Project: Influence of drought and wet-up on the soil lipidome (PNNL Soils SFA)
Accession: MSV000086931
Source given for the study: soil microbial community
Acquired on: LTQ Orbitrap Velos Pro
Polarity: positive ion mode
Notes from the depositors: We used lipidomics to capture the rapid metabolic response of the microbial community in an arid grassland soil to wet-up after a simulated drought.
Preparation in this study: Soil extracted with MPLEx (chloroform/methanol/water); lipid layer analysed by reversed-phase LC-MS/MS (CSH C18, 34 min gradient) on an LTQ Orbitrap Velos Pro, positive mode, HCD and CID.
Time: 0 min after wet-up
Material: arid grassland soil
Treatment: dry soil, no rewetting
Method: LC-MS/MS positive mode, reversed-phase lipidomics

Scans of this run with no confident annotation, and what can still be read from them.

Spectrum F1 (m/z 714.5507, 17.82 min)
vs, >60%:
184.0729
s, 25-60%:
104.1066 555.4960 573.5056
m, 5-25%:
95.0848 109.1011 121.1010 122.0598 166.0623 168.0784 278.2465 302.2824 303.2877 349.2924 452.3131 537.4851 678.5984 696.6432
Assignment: Small ions: 122.0598 C7H8NO+, 121.1010 C9H13+, 109.1011 C8H13+, 104.1066 C5H14NO+, 95.0848 C7H11+. Formula: undetermined. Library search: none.

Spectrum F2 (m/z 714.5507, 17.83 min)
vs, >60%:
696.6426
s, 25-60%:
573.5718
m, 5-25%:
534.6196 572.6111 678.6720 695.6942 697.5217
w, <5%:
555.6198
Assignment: Best ion formula, uncertain: C40H76NO9+. A better scan would help confirm this. Much of the strong signal is not assigned to this ion.

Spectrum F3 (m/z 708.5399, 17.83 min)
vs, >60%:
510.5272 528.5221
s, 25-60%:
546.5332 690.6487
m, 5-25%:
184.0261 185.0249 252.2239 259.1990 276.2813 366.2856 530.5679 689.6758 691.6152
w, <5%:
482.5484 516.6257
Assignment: Best ion formula, uncertain: C41H74NO8+. A better scan would help confirm this.

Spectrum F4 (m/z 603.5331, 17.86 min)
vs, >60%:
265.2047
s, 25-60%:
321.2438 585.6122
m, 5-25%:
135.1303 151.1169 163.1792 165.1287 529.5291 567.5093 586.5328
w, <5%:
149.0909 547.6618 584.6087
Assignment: Ion formula C39H71O4+; adduct and structure open. A better scan would help confirm this.

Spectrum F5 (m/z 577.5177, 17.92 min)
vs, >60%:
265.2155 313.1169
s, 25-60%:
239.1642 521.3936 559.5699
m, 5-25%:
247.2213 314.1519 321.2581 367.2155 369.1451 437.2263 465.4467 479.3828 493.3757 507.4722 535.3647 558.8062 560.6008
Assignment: Best ion formula, uncertain: C37H69O4+.

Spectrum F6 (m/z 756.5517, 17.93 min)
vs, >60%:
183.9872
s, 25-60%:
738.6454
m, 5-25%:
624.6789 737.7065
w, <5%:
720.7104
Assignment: Ion formula C42H79NO8P+; adduct and structure open. A better scan would help confirm this.

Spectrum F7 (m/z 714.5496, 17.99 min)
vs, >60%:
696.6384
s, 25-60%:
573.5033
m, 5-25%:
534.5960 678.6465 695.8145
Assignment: Best ion formula, uncertain: C40H76NO9+. A better scan would help confirm this. Much of the strong signal is not assigned to this ion.

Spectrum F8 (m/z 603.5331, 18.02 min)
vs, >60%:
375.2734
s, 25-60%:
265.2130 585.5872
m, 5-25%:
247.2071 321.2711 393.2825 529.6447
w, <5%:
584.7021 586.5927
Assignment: Best ion formula, uncertain: C39H71O4+. Much of the strong signal is not assigned to this ion.

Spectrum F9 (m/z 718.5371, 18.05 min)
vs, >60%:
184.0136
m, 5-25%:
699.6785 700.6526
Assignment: Best ion formula, uncertain: C39H77NO8P+. A better scan would help confirm this. Confidence 0.73.

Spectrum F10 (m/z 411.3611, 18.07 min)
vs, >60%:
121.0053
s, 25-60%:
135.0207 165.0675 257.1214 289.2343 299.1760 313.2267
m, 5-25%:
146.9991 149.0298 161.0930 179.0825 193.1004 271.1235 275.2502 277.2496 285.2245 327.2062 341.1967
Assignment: Ion formula C29H47O+; adduct and structure open. A better scan would help confirm this. Much of the strong signal is not assigned to this ion.

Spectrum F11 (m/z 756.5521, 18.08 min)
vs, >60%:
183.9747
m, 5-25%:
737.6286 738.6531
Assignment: Best ion formula, uncertain: C42H79NO8P+. A better scan would help confirm this. Much of the strong signal is not assigned to this ion.

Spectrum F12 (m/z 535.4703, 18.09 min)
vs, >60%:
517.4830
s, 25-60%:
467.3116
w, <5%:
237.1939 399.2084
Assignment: Ion formula C34H63O4+; adduct and structure open. A better scan would help confirm this. Much of the strong signal is not assigned to this ion.

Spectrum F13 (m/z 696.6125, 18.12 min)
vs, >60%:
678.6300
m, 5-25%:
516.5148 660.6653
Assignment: Ion formula C42H82NO6+; adduct and structure open. A better scan would help confirm this. Much of the strong signal is not assigned to this ion.

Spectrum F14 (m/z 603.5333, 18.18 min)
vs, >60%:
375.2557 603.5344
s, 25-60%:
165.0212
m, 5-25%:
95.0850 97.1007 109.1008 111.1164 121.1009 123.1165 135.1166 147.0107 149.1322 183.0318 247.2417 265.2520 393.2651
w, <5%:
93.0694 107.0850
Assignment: Best ion formula, uncertain: C39H71O4+.

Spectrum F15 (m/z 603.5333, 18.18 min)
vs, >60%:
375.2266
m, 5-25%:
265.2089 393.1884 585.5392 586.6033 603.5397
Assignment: Best ion formula, uncertain: C39H71O4+. A better scan would help confirm this. Much of the strong signal is not assigned to this ion.
